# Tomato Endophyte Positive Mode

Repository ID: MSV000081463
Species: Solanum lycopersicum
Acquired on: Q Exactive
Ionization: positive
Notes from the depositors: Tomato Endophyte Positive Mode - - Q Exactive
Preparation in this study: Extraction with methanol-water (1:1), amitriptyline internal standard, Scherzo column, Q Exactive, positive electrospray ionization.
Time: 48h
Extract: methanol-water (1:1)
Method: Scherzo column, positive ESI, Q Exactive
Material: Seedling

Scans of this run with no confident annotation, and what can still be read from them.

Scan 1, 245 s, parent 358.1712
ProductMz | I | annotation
70.0654 | 5 | 
73.0288 | 21 | C3H5O2+
84.0446 | 7 | 
85.0284 | 44 | C4H5O2+
89.0598 | 23 | C4H9O2+
97.0285 | 31 | C5H5O2+
115.0389 | 16 | C5H7O3+
127.0391 | 19 | C6H7O3+
130.0499 | 5 | 
145.0496 | 32 | C6H9O4+
151.0967 | 100 | C6H15O4+
163.0600 | 6 | C6H11O5+
176.9923 | 48 | 
177.9961 | 16 | 
180.0656 | 12 | C9H10NO3+
195.0030 | 16 | 
196.0060 | 5 | 
203.0523 | 14 | 
204.0564 | 17 | 
208.0611 | 27 | 
236.9419 | 11 | 
254.9518 | 7 | 
256.0803 | 4 | 
260.9007 | 5 | 
265.0077 | 6 | 
266.0118 | 16 | 
277.8836 | 41 | 
296.1131 | 5 | 
What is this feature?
Ion C13H28NO10+, likely [M+NH4]+ of C13H24O10; structure open. This scan alone may not settle the call. Confidence 0.89.
Possible structures for C13H24O10 [M+NH4]+ (probability): Gaultherioside, CCOC1OC(COC2OCC(O)C(O)C2O)C(O)C(O)C1O: 0.45; CCOC1OCC(O)C(O)C1OC1OC(CO)C(O)C(O)C1O: 0.03; something else: 0.52

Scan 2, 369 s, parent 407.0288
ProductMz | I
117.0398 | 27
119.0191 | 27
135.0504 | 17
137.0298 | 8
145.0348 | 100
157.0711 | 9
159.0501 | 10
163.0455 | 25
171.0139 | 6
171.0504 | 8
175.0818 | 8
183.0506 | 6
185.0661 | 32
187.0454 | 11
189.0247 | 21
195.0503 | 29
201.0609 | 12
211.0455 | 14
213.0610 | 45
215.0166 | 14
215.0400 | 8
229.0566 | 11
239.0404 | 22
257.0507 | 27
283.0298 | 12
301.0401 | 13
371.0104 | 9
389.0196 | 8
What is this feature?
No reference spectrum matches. Candidate ion formulas, none certain: C18H10F3N2O4S+, score 0.50. The first would be C18H9F3N2O4S as [M+H]+. If C18H10F3N2O4S+: fragments: 389.0196 C18H8F3N2O3S+, 229.0566 C13H7F2N2+.

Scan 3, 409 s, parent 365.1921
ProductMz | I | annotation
70.0654 | 29 | C4H8N+
71.9205 | 1 | 
112.0757 | 60 | C6H10NO+
116.0708 | 11 | C5H10NO2+
140.0706 | 9 | C7H10NO2+
158.0813 | 100 | C7H12NO3+
245.7864 | 2 | 
258.0591 | 1 | 
Which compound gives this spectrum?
Ion formula probably C15H29N2O8+. Confidence 0.82.

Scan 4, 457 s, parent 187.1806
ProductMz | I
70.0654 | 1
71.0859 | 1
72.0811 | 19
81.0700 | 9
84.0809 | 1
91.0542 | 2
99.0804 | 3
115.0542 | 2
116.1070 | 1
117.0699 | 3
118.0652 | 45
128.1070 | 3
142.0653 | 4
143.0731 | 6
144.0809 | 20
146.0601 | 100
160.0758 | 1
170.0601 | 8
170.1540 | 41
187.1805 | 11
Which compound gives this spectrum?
Ion C10H23N2O+, likely [M+H]+ of C10H22N2O; structure open. Some main peaks are unassigned, so the spectrum may be mixed.

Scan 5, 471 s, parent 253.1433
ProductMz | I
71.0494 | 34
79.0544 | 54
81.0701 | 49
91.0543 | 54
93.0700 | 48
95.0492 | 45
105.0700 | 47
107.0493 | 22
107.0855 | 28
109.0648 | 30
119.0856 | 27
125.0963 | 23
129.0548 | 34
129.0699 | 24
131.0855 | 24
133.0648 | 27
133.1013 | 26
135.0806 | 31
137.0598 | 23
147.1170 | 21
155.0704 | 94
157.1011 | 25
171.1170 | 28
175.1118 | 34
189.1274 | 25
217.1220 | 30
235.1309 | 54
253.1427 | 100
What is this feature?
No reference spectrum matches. No formula scored well. Mass differences fit 2 H2O to 217.1220, CH2O2 + H2O to 189.1274, C6H10O4 to 107.0855. Small ions: 155.0704 C8H11O3+, 147.1170 C11H15+, 135.0806 C9H11O+, 133.1013 C10H13+, 131.0855 C10H11+, 129.0548 C6H9O3+, 125.0963 C8H13O+, 119.0856 C9H11+, 107.0855 C8H11+, 107.0493 C7H7O+, 105.0700 C8H9+, 93.0700 C7H9+, 91.0543 C7H7+, 81.0701 C6H9+, 79.0544 C6H7+, 71.0494 C4H7O+.

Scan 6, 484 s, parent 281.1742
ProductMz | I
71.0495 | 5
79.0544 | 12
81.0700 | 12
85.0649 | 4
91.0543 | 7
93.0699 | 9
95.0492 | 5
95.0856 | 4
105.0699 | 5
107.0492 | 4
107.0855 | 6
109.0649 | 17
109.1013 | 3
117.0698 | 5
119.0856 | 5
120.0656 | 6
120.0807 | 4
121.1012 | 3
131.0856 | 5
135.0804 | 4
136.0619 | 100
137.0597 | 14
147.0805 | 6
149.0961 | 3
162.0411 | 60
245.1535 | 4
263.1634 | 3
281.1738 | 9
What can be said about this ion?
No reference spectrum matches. No formula scored well. Small ions: 131.0856 C10H11+, 119.0856 C9H11+, 109.0649 C7H9O+, 107.0855 C8H11+, 105.0699 C8H9+, 93.0699 C7H9+, 91.0543 C7H7+, 81.0700 C6H9+, 79.0544 C6H7+.

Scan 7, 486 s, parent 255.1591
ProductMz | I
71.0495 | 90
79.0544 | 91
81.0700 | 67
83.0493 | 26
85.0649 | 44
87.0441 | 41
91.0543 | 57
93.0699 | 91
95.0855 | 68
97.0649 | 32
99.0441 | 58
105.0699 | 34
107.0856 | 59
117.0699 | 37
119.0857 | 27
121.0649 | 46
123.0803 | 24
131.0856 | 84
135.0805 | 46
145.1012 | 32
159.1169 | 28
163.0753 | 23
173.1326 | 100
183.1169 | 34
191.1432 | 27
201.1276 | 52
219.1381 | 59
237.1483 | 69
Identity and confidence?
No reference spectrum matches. No formula scored well. Mass differences fit H2O to 237.1483, 2 H2O to 219.1381, 3 H2O to 201.1276, CH2O2 + H2O to 191.1432. Small ions: 121.0649 C8H9O+, 119.0857 C9H11+, 107.0856 C8H11+, 105.0699 C8H9+, 97.0649 C6H9O+, 95.0855 C7H11+, 93.0699 C7H9+, 91.0543 C7H7+, 87.0441 C4H7O2+, 85.0649 C5H9O+, 83.0493 C5H7O+, 81.0700 C6H9+, 79.0544 C6H7+, 71.0495 C4H7O+.

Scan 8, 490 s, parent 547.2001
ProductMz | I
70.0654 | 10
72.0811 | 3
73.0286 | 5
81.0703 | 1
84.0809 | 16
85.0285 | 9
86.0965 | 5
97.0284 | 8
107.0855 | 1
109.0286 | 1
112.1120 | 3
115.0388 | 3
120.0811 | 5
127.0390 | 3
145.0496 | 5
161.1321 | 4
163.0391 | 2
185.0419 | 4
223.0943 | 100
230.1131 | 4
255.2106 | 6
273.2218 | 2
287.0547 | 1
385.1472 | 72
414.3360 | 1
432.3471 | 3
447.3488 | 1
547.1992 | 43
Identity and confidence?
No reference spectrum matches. No formula scored well. Mass differences fit C6H10O5 to 385.1472, C12H20O10 to 223.0943. Small ions: 120.0811 C8H10N+, 85.0285 C4H5O2+, 84.0809 C5H10N+, 70.0654 C4H8N+.

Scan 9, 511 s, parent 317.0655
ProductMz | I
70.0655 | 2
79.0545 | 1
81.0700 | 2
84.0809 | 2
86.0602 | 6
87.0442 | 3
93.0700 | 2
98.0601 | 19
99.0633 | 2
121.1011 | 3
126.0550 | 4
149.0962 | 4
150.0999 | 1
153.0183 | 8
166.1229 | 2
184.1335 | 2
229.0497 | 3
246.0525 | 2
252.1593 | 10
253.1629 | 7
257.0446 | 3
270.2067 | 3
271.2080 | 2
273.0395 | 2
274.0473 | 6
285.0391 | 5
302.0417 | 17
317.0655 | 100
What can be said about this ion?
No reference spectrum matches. No formula scored well. Mass differences fit CH4O to 285.0391, C2H4O2 to 257.0446. Small ions: 93.0700 C7H9+, 87.0442 C4H7O2+, 86.0602 C4H8NO+, 84.0809 C5H10N+, 81.0700 C6H9+, 79.0545 C6H7+, 70.0655 C4H8N+.

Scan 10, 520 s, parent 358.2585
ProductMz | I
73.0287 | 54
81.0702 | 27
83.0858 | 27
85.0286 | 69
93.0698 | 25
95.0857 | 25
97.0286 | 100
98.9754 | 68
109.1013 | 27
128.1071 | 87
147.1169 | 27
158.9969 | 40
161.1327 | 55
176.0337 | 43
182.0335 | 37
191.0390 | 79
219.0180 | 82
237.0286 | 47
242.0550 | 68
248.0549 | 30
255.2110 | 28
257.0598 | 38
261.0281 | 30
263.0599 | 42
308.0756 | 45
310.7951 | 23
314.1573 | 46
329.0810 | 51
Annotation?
Ion formula probably C19H36NO5+.

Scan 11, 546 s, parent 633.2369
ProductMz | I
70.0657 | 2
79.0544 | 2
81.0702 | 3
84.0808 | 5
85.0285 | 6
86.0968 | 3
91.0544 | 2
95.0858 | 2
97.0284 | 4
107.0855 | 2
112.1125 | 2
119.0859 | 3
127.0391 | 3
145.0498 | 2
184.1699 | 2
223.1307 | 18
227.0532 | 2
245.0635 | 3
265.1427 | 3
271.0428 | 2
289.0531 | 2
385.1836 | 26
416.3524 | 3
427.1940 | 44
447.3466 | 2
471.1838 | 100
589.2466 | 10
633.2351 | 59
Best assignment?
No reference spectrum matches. No formula scored well. Mass differences fit C6H10O5 to 471.1838. Small ions: 85.0285 C4H5O2+, 84.0808 C5H10N+.

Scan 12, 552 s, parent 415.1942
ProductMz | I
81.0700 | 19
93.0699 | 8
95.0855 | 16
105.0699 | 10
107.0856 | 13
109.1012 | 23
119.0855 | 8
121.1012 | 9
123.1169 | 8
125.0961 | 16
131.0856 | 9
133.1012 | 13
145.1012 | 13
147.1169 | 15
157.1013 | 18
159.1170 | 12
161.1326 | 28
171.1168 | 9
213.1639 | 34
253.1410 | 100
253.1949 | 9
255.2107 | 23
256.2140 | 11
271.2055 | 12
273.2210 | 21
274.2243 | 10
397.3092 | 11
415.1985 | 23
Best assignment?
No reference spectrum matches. No formula scored well. Mass differences fit C6H10O5 to 253.1410. Small ions: 171.1168 C13H15+, 161.1326 C12H17+, 159.1170 C12H15+, 157.1013 C12H13+, 147.1169 C11H15+, 145.1012 C11H13+, 133.1012 C10H13+, 131.0856 C10H11+, 123.1169 C9H15+, 121.1012 C9H13+, 119.0855 C9H11+, 109.1012 C8H13+, 107.0856 C8H11+, 105.0699 C8H9+, 95.0855 C7H11+, 93.0699 C7H9+, 81.0700 C6H9+.

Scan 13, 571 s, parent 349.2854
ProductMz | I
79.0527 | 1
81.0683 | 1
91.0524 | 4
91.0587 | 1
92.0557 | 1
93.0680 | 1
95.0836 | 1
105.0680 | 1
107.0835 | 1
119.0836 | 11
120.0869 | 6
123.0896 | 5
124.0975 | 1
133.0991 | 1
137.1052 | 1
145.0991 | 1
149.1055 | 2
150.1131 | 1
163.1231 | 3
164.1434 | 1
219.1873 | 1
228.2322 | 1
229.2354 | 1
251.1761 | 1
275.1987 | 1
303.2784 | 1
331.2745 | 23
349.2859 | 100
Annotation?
Ion formula probably C21H37N2O2+.

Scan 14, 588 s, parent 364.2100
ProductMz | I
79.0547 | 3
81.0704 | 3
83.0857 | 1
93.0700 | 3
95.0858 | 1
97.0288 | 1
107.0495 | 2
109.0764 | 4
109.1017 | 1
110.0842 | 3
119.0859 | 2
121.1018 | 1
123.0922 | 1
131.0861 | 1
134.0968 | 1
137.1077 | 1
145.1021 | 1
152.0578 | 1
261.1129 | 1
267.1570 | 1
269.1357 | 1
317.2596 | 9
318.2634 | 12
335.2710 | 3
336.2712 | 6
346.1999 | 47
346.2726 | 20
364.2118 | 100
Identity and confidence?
The ion is C18H31NNaO5+. This ion alone may not settle the call.

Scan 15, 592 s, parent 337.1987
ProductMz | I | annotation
79.0544 | 14 | C6H7+
81.0701 | 27 | C6H9+
85.0647 | 6 | C5H9O+
91.0543 | 10 | C7H7+
93.0700 | 20 | C7H9+
95.0493 | 9 | C6H7O+
95.0856 | 16 | C7H11+
97.1011 | 6 | C7H13+
99.0805 | 8 | C6H11O+
105.0699 | 9 | C8H9+
107.0492 | 7 | C7H7O+
107.0856 | 14 | C8H11+
109.0650 | 14 | C7H9O+
109.1013 | 8 | C8H13+
117.0702 | 6 | C9H9+
119.0858 | 10 | C9H11+
121.1013 | 8 | C9H13+
123.0806 | 10 | C8H11O+
125.0960 | 8 | C8H13O+
131.0858 | 8 | C10H11+
135.0803 | 9 | C9H11O+
145.1013 | 6 | C11H13+
159.1167 | 6 | C12H15+
273.1848 | 13 | 
278.2199 | 9 | 
291.1958 | 12 | 
319.2269 | 7 | 
337.1986 | 100 | C17H30NaO5+ (precursor)
What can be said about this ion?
Ion formula probably C17H30NaO5+. Confidence 0.54.
